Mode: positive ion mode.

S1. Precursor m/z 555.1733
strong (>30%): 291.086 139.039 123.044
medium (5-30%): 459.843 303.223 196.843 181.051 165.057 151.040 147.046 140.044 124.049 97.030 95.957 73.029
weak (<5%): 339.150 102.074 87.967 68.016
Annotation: By mass alone: 97.030 C5H5O2+, 73.029 C3H5O2+. tR 1.5 min.

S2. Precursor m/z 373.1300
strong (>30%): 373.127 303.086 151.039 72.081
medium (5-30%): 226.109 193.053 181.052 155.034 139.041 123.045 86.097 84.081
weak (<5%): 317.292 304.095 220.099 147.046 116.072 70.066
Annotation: By mass alone: 86.097 C5H12N+, 84.081 C5H10N+, 72.081 C4H10N+. tR 1.5 min.

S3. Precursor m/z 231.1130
strong (>30%): 214.086 [C13H12NO2+ (loss of NH3)] 197.117 188.071 [C11H10NO2+ (loss of C2H5N)] 179.107 158.096 [C11H12N+ (loss of C2H3NO2)]
medium (5-30%): 231.113 [C13H15N2O2+ precursor] 213.115 195.102 177.091 [C11H13O2+ (loss of C2H2N2)] 171.065 169.086 168.081 [C12H10N+ (loss of CH5NO2)] 167.109 161.096 [C11H13O+ (loss of C2H2N2O)] 159.100 155.072 154.066 [C11H8N+ (loss of C2H7NO2)] 153.091 [C9H13O2+ (loss of C4H2N2)] 153.055 146.060 [C9H8NO+ (loss of C4H7NO)] 137.097 [C9H13O+ (loss of C4H2N2O)] 135.081 135.044 [C8H7O2+ (loss of C5H8N2)] 130.065 [C9H8N+ indolylmethyl (quinolinium)] 129.055 125.060 [C7H9O2+] 111.044 [C6H7O2+] 109.065 [C7H9O+] 107.085 [C8H11+] 107.049 [C7H7O+] 95.085 [C7H11+] 95.049 [C6H7O+] 93.070 [C7H9+] 85.065 [C5H9O+] 81.070 [C6H9+] 71.049 [C4H7O+]
Annotation: Likely Tetrahydroharman-3-carboxylic acid, CC1NC(C(=O)O)Cc2c1[nH]c1ccccc21 (C13H14N2O2, [M+H]+). tR 1.5 min.
Ranked candidates for C13H14N2O2 [M+H]+: Tetrahydroharman-3-carboxylic acid, CC1NC(C(=O)O)Cc2c1[nH]c1ccccc21: 0.76; CC1c2c([nH]c3ccccc23)CNC1C(=O)O: 0.06; other: 0.18

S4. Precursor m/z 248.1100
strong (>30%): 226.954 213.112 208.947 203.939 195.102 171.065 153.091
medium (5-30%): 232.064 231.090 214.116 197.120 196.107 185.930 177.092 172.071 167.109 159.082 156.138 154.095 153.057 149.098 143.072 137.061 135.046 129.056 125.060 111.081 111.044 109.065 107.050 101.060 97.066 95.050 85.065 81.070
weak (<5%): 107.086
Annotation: By mass alone: 111.081 C7H11O+, 97.066 C6H9O+, 95.050 C6H7O+, 85.065 C5H9O+, 81.070 C6H9+. tR 1.5 min.

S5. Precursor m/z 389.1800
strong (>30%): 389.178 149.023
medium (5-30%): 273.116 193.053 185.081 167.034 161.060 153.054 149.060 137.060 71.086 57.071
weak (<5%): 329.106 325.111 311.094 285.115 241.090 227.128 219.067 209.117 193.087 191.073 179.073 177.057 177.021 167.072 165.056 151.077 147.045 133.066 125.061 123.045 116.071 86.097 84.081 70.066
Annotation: By mass alone: 71.086 C5H11+, 57.071 C4H9+. tR 1.5 min.

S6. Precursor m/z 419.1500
strong (>30%): 419.152 [C16H28NaO11+ precursor] 303.085 151.039 [C8H7O3+] 118.086
medium (5-30%): 357.152 [C15H26NaO8+ (loss of CH2O3)] 304.093 275.112 185.083 181.051 165.057 153.057 139.039 [C7H7O3+] 137.060 [C8H9O2+] 123.044 [C7H7O2+] 116.071 101.060 [C5H9O2+]
weak (<5%): 390.664 373.135 359.136 358.162 219.066 205.049 193.053 163.041 152.044 149.061 147.046 132.105 100.076 86.097 85.029 84.081 83.050 74.097 74.061 70.066
Annotation: Best ion formula, uncertain: C16H28NaO11+. tR 1.5 min.

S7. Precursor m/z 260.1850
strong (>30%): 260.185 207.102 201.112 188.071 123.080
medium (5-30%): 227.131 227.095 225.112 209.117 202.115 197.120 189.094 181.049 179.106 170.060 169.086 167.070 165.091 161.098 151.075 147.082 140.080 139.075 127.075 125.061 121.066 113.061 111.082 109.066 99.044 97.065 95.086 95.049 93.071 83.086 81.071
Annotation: Best ion formula, uncertain: C13H26NO4+. tR 1.6 min.

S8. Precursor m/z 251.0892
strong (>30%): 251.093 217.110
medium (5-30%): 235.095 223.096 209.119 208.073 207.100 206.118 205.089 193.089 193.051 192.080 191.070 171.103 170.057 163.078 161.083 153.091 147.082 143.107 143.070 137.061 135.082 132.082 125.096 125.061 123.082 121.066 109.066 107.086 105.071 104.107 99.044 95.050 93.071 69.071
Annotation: Best ion formula, uncertain: C13H15O5+. This scan alone may not settle the call. tR 1.6 min.

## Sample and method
Source: Homo sapiens
Acquired on: Q Exactive
Preparation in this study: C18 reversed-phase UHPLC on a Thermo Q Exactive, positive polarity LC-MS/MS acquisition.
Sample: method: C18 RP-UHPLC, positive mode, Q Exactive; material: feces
Dataset: ONR HumanStudy
